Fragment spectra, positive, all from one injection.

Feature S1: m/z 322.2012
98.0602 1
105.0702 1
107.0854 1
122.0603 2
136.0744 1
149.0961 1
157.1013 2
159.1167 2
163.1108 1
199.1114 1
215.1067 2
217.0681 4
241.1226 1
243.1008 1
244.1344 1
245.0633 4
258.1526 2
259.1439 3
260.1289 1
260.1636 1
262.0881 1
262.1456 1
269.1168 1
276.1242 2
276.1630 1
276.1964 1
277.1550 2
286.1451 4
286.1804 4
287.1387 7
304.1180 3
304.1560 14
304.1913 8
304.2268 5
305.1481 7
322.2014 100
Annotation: Best ion formula, uncertain: C18H28NO4+. Retention time: 4.2 min.

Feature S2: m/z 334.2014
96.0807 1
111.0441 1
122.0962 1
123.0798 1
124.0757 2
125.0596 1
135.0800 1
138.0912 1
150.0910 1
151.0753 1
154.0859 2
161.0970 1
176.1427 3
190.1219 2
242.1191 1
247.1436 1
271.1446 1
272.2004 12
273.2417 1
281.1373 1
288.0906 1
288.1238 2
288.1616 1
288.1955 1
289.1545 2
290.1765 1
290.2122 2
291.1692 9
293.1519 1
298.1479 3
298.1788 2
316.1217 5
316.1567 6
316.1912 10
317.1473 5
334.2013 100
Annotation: C19H28NO4+; most likely C19H27NO4 as [M+H]+. No structure assigned. Retention time: 4.1 min.

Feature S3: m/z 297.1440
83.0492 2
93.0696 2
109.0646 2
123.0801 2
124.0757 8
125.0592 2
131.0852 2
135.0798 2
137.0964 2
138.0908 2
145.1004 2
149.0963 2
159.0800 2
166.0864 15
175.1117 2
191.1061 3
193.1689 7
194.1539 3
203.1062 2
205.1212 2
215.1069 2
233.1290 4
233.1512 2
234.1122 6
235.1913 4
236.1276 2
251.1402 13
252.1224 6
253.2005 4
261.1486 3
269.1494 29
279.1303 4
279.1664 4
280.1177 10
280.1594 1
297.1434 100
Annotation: Best ion formula, uncertain: C14H21N2O5+. Retention time: 4.1 min.

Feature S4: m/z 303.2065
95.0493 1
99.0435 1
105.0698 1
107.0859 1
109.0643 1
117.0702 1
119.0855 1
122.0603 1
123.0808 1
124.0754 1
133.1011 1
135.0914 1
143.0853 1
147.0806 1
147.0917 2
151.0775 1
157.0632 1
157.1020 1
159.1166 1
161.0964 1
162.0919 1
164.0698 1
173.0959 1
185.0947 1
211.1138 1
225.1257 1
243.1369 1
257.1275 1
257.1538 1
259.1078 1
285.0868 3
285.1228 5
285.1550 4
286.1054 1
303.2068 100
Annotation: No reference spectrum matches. No formula scored well. Small ions: 147.0917 C9H11N2+, 135.0914 C8H11N2+, 119.0855 C9H11+. Retention time: 4.0 min.

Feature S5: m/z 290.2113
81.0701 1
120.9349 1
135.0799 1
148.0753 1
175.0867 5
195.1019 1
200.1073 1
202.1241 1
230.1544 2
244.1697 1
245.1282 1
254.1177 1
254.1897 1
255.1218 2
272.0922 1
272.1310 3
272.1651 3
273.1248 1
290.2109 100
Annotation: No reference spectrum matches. No formula scored well. Losses from the precursor: 2 H2O to 254.1897, C2H6O to 244.1697. Small ions: 81.0701 C6H9+. Retention time: 4.0 min.

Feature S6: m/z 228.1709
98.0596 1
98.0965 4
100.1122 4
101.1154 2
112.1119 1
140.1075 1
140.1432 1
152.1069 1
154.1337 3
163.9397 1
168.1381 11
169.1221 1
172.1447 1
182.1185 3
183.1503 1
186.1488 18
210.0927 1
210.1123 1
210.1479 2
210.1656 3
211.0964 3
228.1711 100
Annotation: C11H22N3O2+; most likely C11H21N3O2 as [M+H]+. No structure assigned. This scan alone may not settle the call. Retention time: 3.9 min.

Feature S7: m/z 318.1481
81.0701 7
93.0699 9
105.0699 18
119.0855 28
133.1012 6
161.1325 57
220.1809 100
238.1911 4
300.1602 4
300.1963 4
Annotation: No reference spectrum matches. Candidate ion formulas, none certain: C13H24N3O4S+ 0.72. If right, neutral C13H23N3O4S, [M+H]+. Small ions: 161.1325 C12H17+, 119.0855 C9H11+, 105.0699 C8H9+. Retention time: 4.1 min.

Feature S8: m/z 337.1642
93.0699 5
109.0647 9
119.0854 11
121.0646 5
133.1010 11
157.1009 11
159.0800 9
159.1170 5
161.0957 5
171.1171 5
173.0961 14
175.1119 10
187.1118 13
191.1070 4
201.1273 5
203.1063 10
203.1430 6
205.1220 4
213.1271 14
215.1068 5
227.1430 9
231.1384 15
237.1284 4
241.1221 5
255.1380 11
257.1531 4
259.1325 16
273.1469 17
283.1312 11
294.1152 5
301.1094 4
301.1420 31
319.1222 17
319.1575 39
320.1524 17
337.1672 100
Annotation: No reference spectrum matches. No formula scored well. Losses from the precursor: 2 H2O to 301.1420, 3 H2O to 283.1312, CH2O2 + H2O to 273.1469, C6H12O6 to 157.1009. Small ions: 157.1009 C12H13+, 133.1010 C10H13+, 119.0854 C9H11+. Retention time: 4.1 min.

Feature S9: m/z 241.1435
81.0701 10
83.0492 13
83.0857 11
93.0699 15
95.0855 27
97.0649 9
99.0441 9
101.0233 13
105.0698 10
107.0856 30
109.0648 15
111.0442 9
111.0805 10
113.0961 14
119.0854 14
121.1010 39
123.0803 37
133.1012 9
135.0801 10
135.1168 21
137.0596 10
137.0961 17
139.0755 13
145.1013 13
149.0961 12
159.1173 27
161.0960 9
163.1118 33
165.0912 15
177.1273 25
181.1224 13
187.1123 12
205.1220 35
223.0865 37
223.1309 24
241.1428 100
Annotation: C13H21O4+; most likely C13H20O4 as [M+H]+. No structure assigned. Retention time: 4.2 min.

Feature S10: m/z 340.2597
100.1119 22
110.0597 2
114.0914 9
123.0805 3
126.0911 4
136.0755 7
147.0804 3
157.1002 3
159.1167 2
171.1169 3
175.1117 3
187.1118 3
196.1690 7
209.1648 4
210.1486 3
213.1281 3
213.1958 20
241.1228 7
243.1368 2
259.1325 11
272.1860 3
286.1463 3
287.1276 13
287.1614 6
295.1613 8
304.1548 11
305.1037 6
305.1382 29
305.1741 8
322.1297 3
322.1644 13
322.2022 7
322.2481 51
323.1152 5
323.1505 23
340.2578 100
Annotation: C18H34N3O3+; most likely C18H33N3O3 as [M+H]+. No structure assigned. Retention time: 4.0 min.

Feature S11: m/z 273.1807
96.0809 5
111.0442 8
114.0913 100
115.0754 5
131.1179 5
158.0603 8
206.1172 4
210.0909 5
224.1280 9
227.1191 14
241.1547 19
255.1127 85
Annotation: C13H25N2O4+; most likely C13H24N2O4 as [M+H]+. No structure assigned. This scan alone may not settle the call. Retention time: 3.9 min.
Chance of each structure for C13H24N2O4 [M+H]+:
  NC(=O)CCCCCNC(=O)CCCCCC(=O)O (in silico): 0.06
  COC(=O)CCCCC(=O)NCCCCCC(N)=O (in silico): 0.04
  none of these: 0.90

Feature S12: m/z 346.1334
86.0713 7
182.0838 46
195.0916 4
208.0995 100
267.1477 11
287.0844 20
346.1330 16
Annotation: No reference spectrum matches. Candidate ion formulas, none certain: C16H20N5O2S+ 0.78; C24H16N3+ 0.19. If right, neutral C16H19N5O2S, [M+H]+. Small ions: 86.0713 C3H8N3+. Retention time: 4.0 min.

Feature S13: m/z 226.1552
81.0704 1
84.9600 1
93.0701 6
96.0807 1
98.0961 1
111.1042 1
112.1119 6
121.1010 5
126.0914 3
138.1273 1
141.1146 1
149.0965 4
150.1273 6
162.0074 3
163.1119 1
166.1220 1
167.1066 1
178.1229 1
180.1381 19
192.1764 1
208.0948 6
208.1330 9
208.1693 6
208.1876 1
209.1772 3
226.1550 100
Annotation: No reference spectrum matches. No formula scored well. Small ions: 150.1273 C10H16N+, 112.1119 C7H14N+, 93.0701 C7H9+. Retention time: 4.2 min.

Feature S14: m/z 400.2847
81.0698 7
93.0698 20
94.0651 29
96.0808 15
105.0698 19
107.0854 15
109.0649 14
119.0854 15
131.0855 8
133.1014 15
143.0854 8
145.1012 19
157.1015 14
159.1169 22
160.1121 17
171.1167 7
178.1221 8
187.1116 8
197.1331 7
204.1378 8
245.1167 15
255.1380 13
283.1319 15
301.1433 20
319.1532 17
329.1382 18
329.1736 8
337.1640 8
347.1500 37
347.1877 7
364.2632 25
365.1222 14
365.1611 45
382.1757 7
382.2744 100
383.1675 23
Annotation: Best ion formula, uncertain: C25H38NO3+. Retention time: 4.2 min.

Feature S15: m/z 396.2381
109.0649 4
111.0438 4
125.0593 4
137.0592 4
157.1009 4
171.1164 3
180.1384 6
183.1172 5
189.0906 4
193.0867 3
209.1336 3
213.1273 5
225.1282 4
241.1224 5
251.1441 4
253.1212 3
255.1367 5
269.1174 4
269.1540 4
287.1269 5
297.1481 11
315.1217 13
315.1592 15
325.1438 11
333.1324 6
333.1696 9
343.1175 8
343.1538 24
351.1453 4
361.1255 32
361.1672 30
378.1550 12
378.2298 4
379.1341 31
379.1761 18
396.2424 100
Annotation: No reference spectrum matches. No formula scored well. Small ions: 157.1009 C12H13+, 111.0438 C6H7O2+, 109.0649 C7H9O+. Retention time: 4.2 min.

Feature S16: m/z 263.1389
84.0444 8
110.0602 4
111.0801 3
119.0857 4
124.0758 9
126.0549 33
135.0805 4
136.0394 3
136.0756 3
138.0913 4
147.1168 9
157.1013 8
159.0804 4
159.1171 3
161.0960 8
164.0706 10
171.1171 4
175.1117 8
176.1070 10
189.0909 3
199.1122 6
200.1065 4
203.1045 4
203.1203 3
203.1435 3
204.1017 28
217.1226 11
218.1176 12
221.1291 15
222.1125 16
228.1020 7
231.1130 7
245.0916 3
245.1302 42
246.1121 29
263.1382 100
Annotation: The ion is C14H19N2O3+. Retention time: 4.2 min.

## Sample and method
Source given for the study: environmental samples
Instrument: Q Exactive
Study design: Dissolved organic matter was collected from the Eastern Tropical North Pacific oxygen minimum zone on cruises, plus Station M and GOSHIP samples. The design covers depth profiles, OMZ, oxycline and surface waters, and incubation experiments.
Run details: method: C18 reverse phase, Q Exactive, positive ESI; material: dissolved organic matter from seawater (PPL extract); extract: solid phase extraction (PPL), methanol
Title: Lab ETNP 2017 and 2018
